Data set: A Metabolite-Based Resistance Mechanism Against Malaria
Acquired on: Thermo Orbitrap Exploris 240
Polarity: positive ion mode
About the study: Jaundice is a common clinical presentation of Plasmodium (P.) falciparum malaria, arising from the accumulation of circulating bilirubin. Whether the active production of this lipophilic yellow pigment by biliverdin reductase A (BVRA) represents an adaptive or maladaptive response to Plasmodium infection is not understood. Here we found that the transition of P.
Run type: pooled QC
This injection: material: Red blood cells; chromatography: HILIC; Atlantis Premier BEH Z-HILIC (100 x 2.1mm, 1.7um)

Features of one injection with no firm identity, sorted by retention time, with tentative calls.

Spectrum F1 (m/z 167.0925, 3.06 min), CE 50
(167.0925,100) "precursor"
(81.0447,79) "C4H5N2+"
(122.0713,66) "C6H8N3+"
(139.0984,44) "C6H11N4+"
(106.9174,28)
[M+H]+ of C7H10N4O; best candidate, uncertain: 4-amino-5-formamidomethyl-2-methylpyrimidine, Cc1ncc(CNC=O)c(N)n1. Confidence 0.64.
Candidates for C7H10N4O [M+H]+, with the chance of each: 4-amino-5-formamidomethyl-2-methylpyrimidine, Cc1ncc(CNC=O)c(N)n1 (0.64) | something else (0.36)

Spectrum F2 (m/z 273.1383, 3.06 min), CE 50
(180.0809,100) "C13H10N+"
(167.0735,42) "C12H9N+•"
(273.1410,39) "precursor"
(223.1021,26)
Ion formula C19H17N2+; adduct and structure open. A better scan would help confirm this. Confidence 0.93.

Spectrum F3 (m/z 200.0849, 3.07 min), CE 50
(60.0807,100) "C3H10N+"
(141.0116,79) "C5H5N2OS+"
(54.0339,43) "C3H4N+"
(95.0016,22)
(69.0846,19)
(127.9052,17)
Best ion formula, uncertain: C8H14N3OS+. Confidence 0.89.

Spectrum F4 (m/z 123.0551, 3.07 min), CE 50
(123.0552,100) "precursor"
(80.0495,25) "C5H6N+"
(89.9626,5)
Likely formula C6H6N2O ([M+H]+, ion C6H7N2O+). A better scan would help confirm this. Confidence 0.78.
Candidates for C6H6N2O [M+H]+, with the chance of each: Nicotinamide, NC(=O)c1cccnc1 (0.39) | Isonicotinamide, NC(=O)c1ccncc1 (0.09) | 4H-pyrrolo[1,2-e][1,2,5]oxadiazine, C1=NOc2cccn2C1 (0.08) | something else (0.44)

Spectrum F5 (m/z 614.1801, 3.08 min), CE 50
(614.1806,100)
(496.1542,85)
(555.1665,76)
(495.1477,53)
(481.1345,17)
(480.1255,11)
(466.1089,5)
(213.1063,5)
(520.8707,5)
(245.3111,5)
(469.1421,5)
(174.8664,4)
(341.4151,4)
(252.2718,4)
Formula: undetermined. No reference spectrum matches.

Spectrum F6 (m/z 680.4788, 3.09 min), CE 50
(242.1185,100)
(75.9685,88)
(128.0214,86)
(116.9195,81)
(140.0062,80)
Best ion formula, uncertain: C42H67NO4P+. Another ion of the same compound would help confirm this. Much of the strong signal is not assigned to this ion.

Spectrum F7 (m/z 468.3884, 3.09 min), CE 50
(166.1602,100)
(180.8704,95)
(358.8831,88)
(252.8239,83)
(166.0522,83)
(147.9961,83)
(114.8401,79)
Best ion formula, uncertain: C24H54NO7+. A better scan would help confirm this. Much of the strong signal is not assigned to this ion.

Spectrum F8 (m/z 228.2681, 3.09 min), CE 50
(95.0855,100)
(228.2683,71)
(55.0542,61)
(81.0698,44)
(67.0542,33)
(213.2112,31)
Ion formula C15H34N+; adduct and structure open. The spectrum may be mixed.

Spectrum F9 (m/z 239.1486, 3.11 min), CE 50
(89.0595,100) "C4H9O2+"
(133.0859,19) "C6H13O3+"
(65.9913,15)
(127.8862,14)
[M+H]+ of C10H22O6; best candidate, uncertain: pentaethylene glycol, OCCOCCOCCOCCOCCO. Confidence 0.59.
Candidates for C10H22O6 [M+H]+, with the chance of each: pentaethylene glycol, OCCOCCOCCOCCOCCO (0.59) | something else (0.41)

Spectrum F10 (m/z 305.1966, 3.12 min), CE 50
(91.0540,100) "C7H7+"
(92.0578,49)
(58.0652,40) "C3H8N+"
(213.2402,32)
(195.8555,13)
(188.0719,12)
(75.9515,11)
(136.8202,10)
Best ion formula, uncertain: C16H25N4O2+. Confidence 0.54. The spectrum may be mixed.

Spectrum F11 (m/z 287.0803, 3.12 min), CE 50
(180.0812,100)
(177.0673,99) "C7H14O3P+"
(97.0047,63) "CH6O3P+"
(81.0699,53) "C6H9+"
(181.0894,49)
(99.0796,36) "C6H11O+"
(215.9289,32)
Best ion formula, uncertain: C9H21O6P2+. Confidence 0.70.
Candidates for C9H20O6P2 [M+H]+, with the chance of each: CCC1(COP(C)(=O)OC)COP(C)(=O)OC1 (0.38) | something else (0.62)

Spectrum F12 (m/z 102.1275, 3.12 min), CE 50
(102.1276,100) "precursor"
(74.0963,16) "C4H12N+"
(58.0652,8) "C3H8N+"
(91.9796,5)
Likely formula C6H15N ([M+H]+, ion C6H16N+). Likely class: Organonitrogen compounds. Confidence 0.83.
Candidates for C6H15N [M+H]+, with the chance of each: Triethylamine, CCN(CC)CC (0.42) | hexylamine, CCCCCCN (0.18) | something else (0.40)

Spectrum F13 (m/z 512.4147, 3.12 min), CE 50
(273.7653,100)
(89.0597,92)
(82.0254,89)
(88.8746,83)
Best ion formula, uncertain: C26H58NO8+. A better scan would help confirm this. Much of the strong signal is not assigned to this ion.

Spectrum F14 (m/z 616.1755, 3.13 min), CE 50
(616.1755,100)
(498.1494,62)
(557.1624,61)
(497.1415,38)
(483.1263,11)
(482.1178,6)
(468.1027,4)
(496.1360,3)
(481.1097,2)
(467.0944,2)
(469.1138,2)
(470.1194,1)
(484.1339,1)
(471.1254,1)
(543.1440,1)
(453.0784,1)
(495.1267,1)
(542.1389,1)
Formula candidates: C28H30N3O13+ (98% of fragment height). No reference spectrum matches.

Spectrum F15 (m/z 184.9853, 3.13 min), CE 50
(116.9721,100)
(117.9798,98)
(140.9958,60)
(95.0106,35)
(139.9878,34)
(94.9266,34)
Likely inorganic or metal-containing ion. Confidence 0.80.

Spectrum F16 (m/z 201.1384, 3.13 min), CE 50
(186.1154,100) "C12H14N2+•"
(201.1382,17) "precursor"
(130.0653,12) "C9H8N+"
(68.9248,10)
Likely formula C13H16N2 ([M+H]+, ion C13H17N2+). Confidence 0.79.
Candidates for C13H18N2O [M+H-H2O]+, with the chance of each: 5-MeO-DMT, COc1ccc2[nH]cc(CCN(C)C)c2c1 (0.14) | something else (0.86)

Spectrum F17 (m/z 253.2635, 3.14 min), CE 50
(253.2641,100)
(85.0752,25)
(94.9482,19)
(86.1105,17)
Best ion formula, uncertain: C16H33N2+. A better scan would help confirm this.

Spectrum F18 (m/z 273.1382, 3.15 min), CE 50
(180.0807,100) "C13H10N+"
(167.0732,76) "C12H9N+•"
(273.1370,56) "precursor"
(154.0052,29)
(94.9045,28)
(159.1549,27)
Ion formula C19H17N2+; adduct and structure open. A better scan would help confirm this. Confidence 0.94.
Candidates for C19H16N2 [M+H]+, with the chance of each: N,N'-diphenylbenzenecarboximidamide, c1ccc(N=C(Nc2ccccc2)c2ccccc2)cc1 (0.21) | N-(benzhydrylideneamino)aniline, c1ccc(NN=C(c2ccccc2)c2ccccc2)cc1 (0.05) | something else (0.74)

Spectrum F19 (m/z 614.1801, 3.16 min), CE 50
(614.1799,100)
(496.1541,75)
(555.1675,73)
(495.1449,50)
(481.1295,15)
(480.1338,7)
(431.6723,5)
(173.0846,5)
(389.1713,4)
Formula: undetermined. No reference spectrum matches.

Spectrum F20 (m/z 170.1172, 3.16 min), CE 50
(55.0544,100) "C4H7+"
(115.0546,90)
(152.0710,66)
(93.0574,64) "C6H7N+•"
(107.0863,62) "C8H11+"
(142.0657,60)
(134.0605,60)
(79.0538,51) "C6H7+"
Best ion formula, uncertain: C9H16NO2+. A better scan would help confirm this. Confidence 0.90.
Candidates for C9H12O2 [M+NH4]+, with the chance of each: 2-but-3-enyl-2,3-dihydropyran-6-one, C=CCCC1CC=CC(=O)O1 (0.12) | something else (0.88)

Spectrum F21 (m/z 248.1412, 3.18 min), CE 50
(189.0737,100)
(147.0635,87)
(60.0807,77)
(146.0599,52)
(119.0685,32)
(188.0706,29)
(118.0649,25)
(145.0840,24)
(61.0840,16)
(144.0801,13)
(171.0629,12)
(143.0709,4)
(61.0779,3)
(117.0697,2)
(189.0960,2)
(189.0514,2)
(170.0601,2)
Formula: undetermined. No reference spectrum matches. The spectrum may be mixed.

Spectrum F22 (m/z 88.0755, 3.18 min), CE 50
(88.0756,100) "precursor"
(70.0652,31) "C4H8N+"
(79.9412,16)
(63.9792,11)
Likely formula C4H9NO ([M+H]+, ion C4H10NO+). Confidence 0.86.
Candidates for C4H9NO [M+H]+, with the chance of each: 2-(1-Aziridinyl)ethanol, OCCN1CC1 (0.17) | 2-aminobut-3-en-2-ol, C=CC(C)(N)O (0.04) | (1-methylaziridin-2-yl)methanol, CN1CC1CO (0.03) | something else (0.76)

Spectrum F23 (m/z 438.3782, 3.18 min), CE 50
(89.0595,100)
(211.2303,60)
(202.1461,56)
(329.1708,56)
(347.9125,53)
Best ion formula, uncertain: C23H52NO6+. A better scan would help confirm this. Much of the strong signal is not assigned to this ion.

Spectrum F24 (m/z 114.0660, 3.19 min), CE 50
(114.0660,100) "precursor"
(44.0494,90) "C2H6N+"
(86.0710,7) "C3H8N3+"
(100.9855,2)
Likely formula C4H7N3O ([M+H]+, ion C4H8N3O+). Confidence 0.83.
Candidates for C4H7N3O [M+H]+, with the chance of each: Creatinine, CN1CC(=O)NC1=N (0.37) | something else (0.63)

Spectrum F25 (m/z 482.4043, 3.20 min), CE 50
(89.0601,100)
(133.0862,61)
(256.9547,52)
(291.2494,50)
Likely formula C25H52O7 ([M+NH4]+, ion C25H56NO7+). Likely class: Organooxygen compounds. A better scan would help confirm this. Confidence 0.91.
Candidates for C25H52O7 [M+NH4]+, with the chance of each: CCCCCCCCCCCCCOCCOCCOCCOCCOCCOCCO (0.46) | CC(C)CCCCCCCCCCOCCOCCOCCOCCOCCOCCO (0.03) | something else (0.51)
